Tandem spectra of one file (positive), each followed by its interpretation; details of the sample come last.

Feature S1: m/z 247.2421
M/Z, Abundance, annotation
124.087, 100, 
247.242, 62, C18H31+ (precursor)
135.117, 30, C10H15+ loss of C8H16
121.101, 29, C9H13+ loss of C9H18
149.133, 22, C11H17+ loss of C7H14
95.085, 22, C7H11+ loss of C11H20
81.070, 21, C6H9+ loss of C12H22
93.070, 20, C7H9+ loss of C11H22
107.085, 18, C8H11+ loss of C10H20
163.148, 17, C12H19+ loss of C6H12
109.101, 15, C8H13+ loss of C10H18
177.164, 11, C13H21+ loss of C5H10
67.055, 11, C5H7+ loss of C13H24
69.070, 10, C5H9+ loss of C13H22
79.054, 8, C6H7+ loss of C12H24
83.086, 7, C6H11+ loss of C12H20
123.117, 6, C9H15+ loss of C9H16
191.179, 6, C14H23+ loss of C4H8
57.070, 4, C4H9+ loss of C14H22
137.132, 4, C10H17+ loss of C8H14
148.087, 4, 
97.101, 4, C7H13+ loss of C11H18
The ion is C18H31+. (p = 1.00). Observed at 8.4 min.
Ranked candidates: 0.16 octadeca-7,9,12-trien-6-ol, CCCCCC=CCC=CC=CC(O)CCCCC as [M+H-H2O]+ | 0.08 octadeca-9,12,15-trien-8-ol, CCC=CCC=CCC=CC(O)CCCCCCC as [M+H-H2O]+ | 0.06 octadeca-3,6,9,12-tetraene, CCC=CCC=CCC=CCC=CCCCCC as [M+H]+ | 0.70 other

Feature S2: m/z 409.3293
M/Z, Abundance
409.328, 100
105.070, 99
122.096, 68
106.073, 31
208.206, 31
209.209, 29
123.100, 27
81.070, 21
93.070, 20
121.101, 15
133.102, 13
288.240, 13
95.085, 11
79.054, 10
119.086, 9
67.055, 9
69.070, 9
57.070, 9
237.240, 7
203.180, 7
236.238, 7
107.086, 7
Small ions: 133.102 C10H13+, 122.096 C8H12N+, 121.101 C9H13+, 119.086 C9H11+, 107.086 C8H11+, 105.070 C8H9+, 95.085 C7H11+, 93.070 C7H9+, 81.070 C6H9+, 79.054 C6H7+, 69.070 C5H9+, 67.055 C5H7+, 57.070 C4H9+. Observed at 8.5 min.

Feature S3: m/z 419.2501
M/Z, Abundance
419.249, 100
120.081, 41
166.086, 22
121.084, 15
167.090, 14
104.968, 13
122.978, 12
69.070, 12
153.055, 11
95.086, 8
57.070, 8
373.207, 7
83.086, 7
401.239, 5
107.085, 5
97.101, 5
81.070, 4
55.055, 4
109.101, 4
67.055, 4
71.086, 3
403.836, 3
Losses from the precursor: H2O to 401.239. Small ions: 153.055 C8H9O3+, 120.081 C8H10N+, 109.101 C8H13+, 107.085 C8H11+, 97.101 C7H13+, 95.086 C7H11+, 83.086 C6H11+, 81.070 C6H9+, 71.086 C5H11+, 69.070 C5H9+, 67.055 C5H7+, 57.070 C4H9+. Possible markers: 120.081 (phenylalanine immonium). Ranked ion formulas (unconfirmed): C18H35N4O7+ (score 0.40, explains 80%). Observed at 8.5 min.

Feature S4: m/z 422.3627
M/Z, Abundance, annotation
86.096, 100, C5H12N+
132.102, 64, C6H14NO2+
105.070, 17, C8H9+
122.096, 12, C8H12N+
121.101, 6, C9H13+
81.070, 6, C6H9+
69.070, 5, C5H9+
109.101, 5, C8H13+
95.086, 4, C7H11+
86.060, 4, C4H8NO+
67.055, 4, 
147.117, 3, 
215.017, 3, 
58.921, 3, 
Likely the lipid FA 20:2 amide of leucine (C26H47NO3, [M+H]+). (p = 0.76). Observed at 8.5 min.

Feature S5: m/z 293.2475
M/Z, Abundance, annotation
81.070, 100, C6H9+
95.086, 94, C7H11+ loss of C12H22O2
109.101, 66, C8H13+ loss of C11H20O2
67.055, 60, C5H7+
123.117, 45, C9H15+ loss of C10H18O2
293.248, 38, C19H33O2+ (precursor)
137.132, 19, C10H17+ loss of C9H16O2
261.221, 14, C18H29O+ loss of CH4O
107.086, 13, C8H11+ loss of C11H22O2
121.101, 13, C9H13+ loss of C10H20O2
93.070, 11, C7H9+
69.070, 10, C5H9+
135.117, 10, C10H15+ loss of C9H18O2
173.132, 9, 
243.211, 9, C18H27+ loss of CH6O2
151.112, 8, C10H15O+ loss of C9H18O
83.086, 8, C6H11+
79.054, 7, C6H7+
187.148, 7, 
151.148, 7, C11H19+ loss of C8H14O2
147.117, 7, C11H15+ loss of C8H18O2
149.132, 6, C11H17+ loss of C8H16O2
A weak lead: FA 18:3 methyl ester, C19H32O2, [M+H]+. (p = 0.59). Observed at 8.5 min.

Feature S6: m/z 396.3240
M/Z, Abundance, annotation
396.324, 100, C25H43NNaO+ (precursor)
86.097, 27, C5H12N+
122.096, 7, C8H12N+
132.102, 6, 
105.070, 6, C8H9+
95.086, 4, C7H11+
81.070, 3, C6H9+
160.133, 3, 
72.081, 3, C4H10N+
67.055, 3, C5H7+
213.873, 2, 
256.180, 2, 
118.086, 2, 
76.958, 2, 
86.060, 2, C4H8NO+
83.972, 2, 
C25H43NNaO+; most likely C25H43NO as [M+Na]+. No structure assigned. This ion alone may not settle the call. (p = 0.89). Observed at 8.6 min.

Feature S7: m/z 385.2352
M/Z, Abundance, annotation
385.234, 100, C22H34NaO4+ (precursor)
105.070, 44, C8H9+
122.096, 37, 
106.074, 18, 
123.100, 12, 
72.081, 12, 
69.070, 8, C5H9+
95.085, 7, C7H11+
118.086, 6, 
109.101, 6, C8H13+
83.086, 6, C6H11+
67.055, 5, C5H7+
287.126, 5, C15H20NaO4+ loss of C7H14
97.101, 5, C7H13+
96.089, 4, 
107.085, 4, C8H11+
55.055, 3, C4H7+
71.086, 3, C5H11+
Ion formula probably C22H34NaO4+. This scan alone may not settle the call. (p = 0.79). Observed at 8.6 min.

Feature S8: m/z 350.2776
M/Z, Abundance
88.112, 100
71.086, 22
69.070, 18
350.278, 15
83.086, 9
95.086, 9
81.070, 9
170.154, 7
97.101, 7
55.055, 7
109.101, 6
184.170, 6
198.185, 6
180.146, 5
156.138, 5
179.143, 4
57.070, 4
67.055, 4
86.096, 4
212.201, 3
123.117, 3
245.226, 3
Small ions: 170.154 C10H20NO+, 109.101 C8H13+, 97.101 C7H13+, 95.086 C7H11+, 88.112 C5H14N+, 83.086 C6H11+, 81.070 C6H9+, 71.086 C5H11+, 69.070 C5H9+. Observed at 8.6 min.

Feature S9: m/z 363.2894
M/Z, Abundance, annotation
363.288, 100, C23H39O3+ (precursor)
179.143, 70, C12H19O+ loss of C11H20O2
123.080, 26, C8H11O+
57.070, 19, C4H9+
95.086, 17, C7H11+
81.070, 13, C6H9+
331.263, 11, C22H35O2+ loss of CH4O
90.976, 11, 
69.070, 11, C5H9+
109.101, 11, C8H13+
83.086, 9, C6H11+
67.054, 9, C5H7+
149.023, 8, 
107.085, 7, C8H11+
121.101, 6, C9H13+
307.225, 6, 
119.085, 6, C9H11+
149.132, 6, C11H17+
158.964, 5, 
109.065, 5, C7H9O+
71.085, 5, C5H11+
55.055, 5, C4H7+
Tentatively methyl 11-(3,4-dimethyl-5-pentylfuran-2-yl)undec-10-enoate, CCCCCc1oc(C=CCCCCCCCCC(=O)OC)c(C)c1C or a related isomer (C23H38O3, [M+H]+). (p = 0.54). Observed at 8.6 min.
Ranked candidates for C23H38O3 [M+H]+: 0.54 methyl 11-(3,4-dimethyl-5-pentylfuran-2-yl)undec-10-enoate, CCCCCc1oc(C=CCCCCCCCCC(=O)OC)c(C)c1C | 0.46 other

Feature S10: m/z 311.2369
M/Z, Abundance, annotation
311.237, 100, C22H31O+ (precursor)
293.226, 29, C22H29+ loss of H2O
268.300, 20, 
159.080, 11, C11H11O+ loss of C11H20
72.045, 7, 
95.086, 7, C7H11+
173.132, 6, C13H17+ loss of C9H14O
267.210, 6, C20H27+ loss of C2H4O
171.117, 6, C13H15+ loss of C9H16O
69.070, 5, C5H9+
131.085, 5, C10H11+ loss of C12H20O
67.055, 5, C5H7+
83.086, 5, C6H11+
117.070, 5, C9H9+ loss of C13H22O
81.070, 5, C6H9+
145.101, 5, C11H13+ loss of C11H18O
141.070, 5, C11H9+ loss of C11H22O
209.133, 5, C16H17+ loss of C6H14O
169.101, 5, C13H13+ loss of C9H18O
143.086, 4, C11H11+ loss of C11H20O
185.132, 4, C14H17+ loss of C8H14O
237.164, 4, C18H21+ loss of C4H10O
A weak lead: FA 22:6, C22H32O2, [M+H-H2O]+. (p = 0.62). Observed at 8.7 min.

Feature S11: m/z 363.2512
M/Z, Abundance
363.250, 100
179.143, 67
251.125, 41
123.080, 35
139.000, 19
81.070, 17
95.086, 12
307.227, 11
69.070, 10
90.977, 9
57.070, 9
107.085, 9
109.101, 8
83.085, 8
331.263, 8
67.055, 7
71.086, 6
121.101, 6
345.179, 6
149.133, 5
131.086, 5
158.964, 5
Small ions: 149.133 C11H17+, 131.086 C10H11+, 123.080 C8H11O+, 121.101 C9H13+, 109.101 C8H13+, 107.085 C8H11+, 95.086 C7H11+, 83.085 C6H11+, 81.070 C6H9+, 71.086 C5H11+, 69.070 C5H9+, 67.055 C5H7+, 57.070 C4H9+. Observed at 8.7 min.

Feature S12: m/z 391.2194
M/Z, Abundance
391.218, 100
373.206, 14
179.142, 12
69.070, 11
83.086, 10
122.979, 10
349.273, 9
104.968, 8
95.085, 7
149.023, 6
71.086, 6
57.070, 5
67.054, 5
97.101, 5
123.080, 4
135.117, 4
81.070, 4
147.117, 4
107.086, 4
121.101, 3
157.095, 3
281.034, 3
Small ions: 147.117 C11H15+, 135.117 C10H15+, 123.080 C8H11O+, 121.101 C9H13+, 107.086 C8H11+, 97.101 C7H13+, 95.085 C7H11+, 83.086 C6H11+, 81.070 C6H9+, 71.086 C5H11+, 69.070 C5H9+, 67.054 C5H7+, 57.070 C4H9+. Observed at 8.7 min.

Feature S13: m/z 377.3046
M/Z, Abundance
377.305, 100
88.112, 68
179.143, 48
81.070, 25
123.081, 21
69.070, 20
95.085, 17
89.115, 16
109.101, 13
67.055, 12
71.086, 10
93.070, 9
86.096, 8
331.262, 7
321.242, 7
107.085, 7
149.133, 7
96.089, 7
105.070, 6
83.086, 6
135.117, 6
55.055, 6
Losses from the precursor: C2H6O to 331.262, C4H8 to 321.242. Small ions: 149.133 C11H17+, 135.117 C10H15+, 123.081 C8H11O+, 109.101 C8H13+, 107.085 C8H11+, 105.070 C8H9+, 95.085 C7H11+, 93.070 C7H9+, 88.112 C5H14N+, 86.096 C5H12N+, 83.086 C6H11+, 81.070 C6H9+, 71.086 C5H11+, 69.070 C5H9+, 67.055 C5H7+, 55.055 C4H7+. Observed at 8.7 min.

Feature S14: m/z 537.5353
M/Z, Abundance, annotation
282.279, 100, C18H36NO+
281.295, 31, C18H37N2+
299.305, 23, C18H39N2O+
493.352, 2, 
92.113, 2, 
[M+H]+ of C34H68N2O2; probably N-[2-(hexadecanoylamino)ethyl]hexadecanamide, CCCCCCCCCCCCCCCC(=O)NCCNC(=O)CCCCCCCCCCCCCCC or a near isomer. Class: Fatty Acyls. (p = 0.73). Observed at 8.8 min.
Ranked candidates for C34H68N2O2 [M+H]+: 0.73 N-[2-(hexadecanoylamino)ethyl]hexadecanamide, CCCCCCCCCCCCCCCC(=O)NCCNC(=O)CCCCCCCCCCCCCCC | 0.04 2-hexyl-N-[2-(2-hexyldecanoylamino)ethyl]decanamide, CCCCCCCCC(CCCCCC)C(=O)NCCNC(=O)C(CCCCCC)CCCCCCCC | 0.23 other

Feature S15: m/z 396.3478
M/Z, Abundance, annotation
72.081, 100, C4H10N+
132.102, 60, C6H14NO2+
86.096, 13, C5H12N+
76.039, 7, C2H6NO2+
69.070, 6, C5H9+
90.055, 6, C3H8NO2+
95.086, 5, C7H11+
146.117, 5, C7H16NO2+
55.055, 5, C4H7+
160.133, 4, 
83.086, 4, 
57.070, 3, 
135.118, 3, 
81.070, 3, 
336.327, 3, 
121.100, 3, 
386.114, 3, 
264.084, 3, 
89.042, 3, 
157.117, 2, 
72.942, 2, 
Likely the lipid FA 18:1 amide of leucine (C24H45NO3, [M+H]+). (p = 0.72). Observed at 8.8 min.

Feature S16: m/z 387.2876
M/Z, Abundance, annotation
387.288, 100, C23H40NaO3+ (precursor)
81.070, 14, C6H9+
111.117, 10, C8H15+
95.086, 10, C7H11+
109.101, 8, C8H13+
128.157, 8, 
242.136, 7, 
168.084, 7, 
Ion formula probably C23H40NaO3+. This ion alone may not settle the call. (p = 0.89). Observed at 8.8 min.

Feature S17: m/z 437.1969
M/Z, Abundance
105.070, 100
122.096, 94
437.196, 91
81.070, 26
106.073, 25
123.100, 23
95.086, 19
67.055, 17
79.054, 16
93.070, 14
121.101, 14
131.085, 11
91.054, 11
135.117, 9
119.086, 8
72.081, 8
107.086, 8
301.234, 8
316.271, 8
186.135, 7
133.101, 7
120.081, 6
Small ions: 135.117 C10H15+, 133.101 C10H13+, 131.085 C10H11+, 122.096 C8H12N+, 121.101 C9H13+, 120.081 C8H10N+, 119.086 C9H11+, 107.086 C8H11+, 105.070 C8H9+, 95.086 C7H11+, 93.070 C7H9+, 91.054 C7H7+, 81.070 C6H9+, 79.054 C6H7+, 72.081 C4H10N+, 67.055 C5H7+. Ranked ion formulas (unconfirmed): C27H25N4O2+ (score 0.29, explains 84%). Observed at 8.8 min.

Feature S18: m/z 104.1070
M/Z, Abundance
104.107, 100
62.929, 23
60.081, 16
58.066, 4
Tentatively Choline, C[N+](C)(C)CCO (C5H14NO, [M]+). Observed at 8.8 min.

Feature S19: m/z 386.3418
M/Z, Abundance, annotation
105.070, 100, C8H9+
122.096, 54, C8H12N+
386.341, 33, C26H44NO+ (precursor)
69.070, 6, C5H9+
83.086, 4, C6H11+
95.086, 4, 
97.101, 4, 
148.076, 4, 
81.070, 3, 
57.070, 3, 
55.055, 3, 
67.054, 2, 
A weak lead: FA 18:1 amide of phenethylamine, C26H43NO, [M+H]+. (p = 0.54). Observed at 8.8 min.

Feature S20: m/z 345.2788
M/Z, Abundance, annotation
345.279, 100, C23H37O2+ (precursor)
95.085, 26, C7H11+
81.070, 25, C6H9+
133.101, 23, C10H13+
121.101, 21, C9H13+
147.117, 19, C11H15+ loss of C12H22O2
161.132, 19, C12H17+ loss of C11H20O2
175.148, 18, C13H19+ loss of C10H18O2
119.085, 16, C9H11+
109.101, 16, C8H13+
135.117, 15, C10H15+
67.055, 14, C5H7+
105.070, 14, C8H9+
107.086, 13, C8H11+
93.070, 13, C7H9+
189.163, 12, C14H21+ loss of C9H16O2
131.085, 11, C10H11+
145.101, 10, C11H13+
91.054, 10, C7H7+
203.179, 10, C15H23+ loss of C8H14O2
123.117, 9, C9H15+
159.117, 9, C12H15+ loss of C11H22O2
A weak lead: FA 22:4;O methyl ester, C23H38O3, [M+H-H2O]+. (p = 0.58). Observed at 8.8 min.

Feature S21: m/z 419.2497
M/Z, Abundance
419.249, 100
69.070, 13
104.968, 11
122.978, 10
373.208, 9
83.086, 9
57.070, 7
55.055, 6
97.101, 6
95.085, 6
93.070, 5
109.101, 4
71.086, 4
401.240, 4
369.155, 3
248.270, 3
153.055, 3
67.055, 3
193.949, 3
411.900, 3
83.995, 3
Losses from the precursor: H2O to 401.240, C2H6O to 373.208. Small ions: 153.055 C8H9O3+, 109.101 C8H13+, 97.101 C7H13+, 95.085 C7H11+, 93.070 C7H9+, 83.086 C6H11+, 71.086 C5H11+, 69.070 C5H9+, 67.055 C5H7+, 57.070 C4H9+, 55.055 C4H7+. Observed at 8.9 min.

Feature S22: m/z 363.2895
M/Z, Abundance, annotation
363.289, 100, C23H39O3+ (precursor)
179.143, 60, C12H19O+ loss of C11H20O2
123.081, 24, C8H11O+
95.086, 11, C7H11+
90.977, 9, 
307.225, 9, 
81.070, 8, C6H9+
69.070, 8, C5H9+
83.086, 8, C6H11+
317.246, 7, 
99.080, 6, C6H11O+
149.132, 6, C11H17+
165.127, 6, C11H17O+ loss of C12H22O2
331.263, 5, C22H35O2+ loss of CH4O
109.065, 5, C7H9O+
121.101, 5, C9H13+
289.164, 4, 
121.988, 4, 
57.070, 4, C4H9+
316.683, 4, 
158.964, 4, 
88.903, 4, 
Tentatively methyl 11-(3,4-dimethyl-5-pentylfuran-2-yl)undec-10-enoate, CCCCCc1oc(C=CCCCCCCCCC(=O)OC)c(C)c1C or a related isomer (C23H38O3, [M+H]+). Class: Fatty Acyls. (p = 0.53). Observed at 9.1 min.
Ranked candidates for C23H38O3 [M+H]+: 0.53 methyl 11-(3,4-dimethyl-5-pentylfuran-2-yl)undec-10-enoate, CCCCCc1oc(C=CCCCCCCCCC(=O)OC)c(C)c1C | 0.47 other

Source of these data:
Source given for the study: environmental samples
MS platform: Q Exactive
Run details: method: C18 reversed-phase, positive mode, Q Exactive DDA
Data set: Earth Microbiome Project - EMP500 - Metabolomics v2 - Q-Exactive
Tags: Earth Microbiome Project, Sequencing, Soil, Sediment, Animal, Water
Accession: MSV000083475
